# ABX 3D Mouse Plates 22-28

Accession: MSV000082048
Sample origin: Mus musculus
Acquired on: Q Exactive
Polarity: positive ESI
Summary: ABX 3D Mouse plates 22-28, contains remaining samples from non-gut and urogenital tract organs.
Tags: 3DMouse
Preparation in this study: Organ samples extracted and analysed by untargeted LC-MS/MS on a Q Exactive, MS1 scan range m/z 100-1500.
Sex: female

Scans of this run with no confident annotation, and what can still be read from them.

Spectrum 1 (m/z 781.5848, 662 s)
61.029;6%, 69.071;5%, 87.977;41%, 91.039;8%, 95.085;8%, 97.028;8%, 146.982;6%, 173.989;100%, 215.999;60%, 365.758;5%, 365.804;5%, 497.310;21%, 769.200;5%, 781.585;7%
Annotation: Fragments with one fitting formula: 97.028 C5H5O2+, 95.085 C7H11+, 91.039 C3H7O3+, 61.029 C2H5O2+.

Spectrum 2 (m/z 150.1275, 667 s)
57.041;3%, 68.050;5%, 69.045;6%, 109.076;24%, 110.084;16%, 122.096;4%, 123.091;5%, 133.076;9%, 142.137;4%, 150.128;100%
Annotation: The ion is C10H16N+.

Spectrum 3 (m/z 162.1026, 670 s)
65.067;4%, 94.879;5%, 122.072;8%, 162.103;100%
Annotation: C9H12N3+; most likely C9H11N3 as [M+H]+. No structure assigned.

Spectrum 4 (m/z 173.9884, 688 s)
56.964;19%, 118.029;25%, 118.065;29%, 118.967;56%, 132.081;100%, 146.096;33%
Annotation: Not annotated.

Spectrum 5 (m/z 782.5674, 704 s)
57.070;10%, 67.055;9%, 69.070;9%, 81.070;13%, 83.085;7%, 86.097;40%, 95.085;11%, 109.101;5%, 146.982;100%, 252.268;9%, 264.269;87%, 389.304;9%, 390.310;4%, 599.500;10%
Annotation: Likely the lipid PC 34:1 (C42H82NO8P, [M+Na]+). This scan alone may not settle the call. Estimated probability 0.80.
Peak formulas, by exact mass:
599.500 C37H68NaO4+
389.304 C25H41O3+
264.269 C18H34N+
252.268 C17H34N+
146.982 C2H5NaO4P+
109.101 C8H13+
95.085 C7H11+
86.097 C5H12N+
83.085 C6H11+
81.070 C6H9+
69.070 C5H9+
67.055 C5H7+
57.070 C4H9+

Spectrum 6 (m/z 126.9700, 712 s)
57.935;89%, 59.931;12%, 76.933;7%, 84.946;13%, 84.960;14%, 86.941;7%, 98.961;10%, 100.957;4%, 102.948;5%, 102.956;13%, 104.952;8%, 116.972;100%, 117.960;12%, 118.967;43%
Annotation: Likely inorganic or metal-containing ion. Estimated probability 0.80.

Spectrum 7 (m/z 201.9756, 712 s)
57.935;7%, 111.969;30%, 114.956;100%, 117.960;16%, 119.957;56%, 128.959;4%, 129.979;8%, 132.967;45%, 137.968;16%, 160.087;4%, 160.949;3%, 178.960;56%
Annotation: Likely inorganic or metal-containing ion. Estimated probability 0.80.

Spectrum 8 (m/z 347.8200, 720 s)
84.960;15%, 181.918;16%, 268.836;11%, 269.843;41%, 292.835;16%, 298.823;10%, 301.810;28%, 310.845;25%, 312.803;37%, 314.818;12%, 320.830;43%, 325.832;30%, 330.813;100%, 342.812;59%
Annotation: Likely inorganic or metal-containing ion. Estimated probability 0.80.

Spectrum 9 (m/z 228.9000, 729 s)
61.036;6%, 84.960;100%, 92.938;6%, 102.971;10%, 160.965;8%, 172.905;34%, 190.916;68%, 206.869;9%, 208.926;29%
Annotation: Likely inorganic or metal-containing ion. Estimated probability 0.80.
